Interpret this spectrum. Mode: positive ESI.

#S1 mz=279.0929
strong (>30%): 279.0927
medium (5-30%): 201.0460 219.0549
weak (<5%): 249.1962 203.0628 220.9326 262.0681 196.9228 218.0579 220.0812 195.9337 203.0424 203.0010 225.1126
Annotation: [M+H]+ of C18H15OP; best candidate, uncertain: Triphenylphosphine oxide, O=P(c1ccccc1)(c1ccccc1)c1ccccc1. Likely class: Benzene and substituted derivatives. Confidence 0.56. Retention time: 8.7 min.
Candidates for C18H15OP [M+H]+, with the chance of each: Triphenylphosphine oxide, O=P(c1ccccc1)(c1ccccc1)c1ccccc1 0.56; not listed 0.44
Fragment ions: 201.0460 C12H10OP+ (loss of C6H6); 203.0628 C12H12OP+ (loss of C6H4); 279.0927 precursor
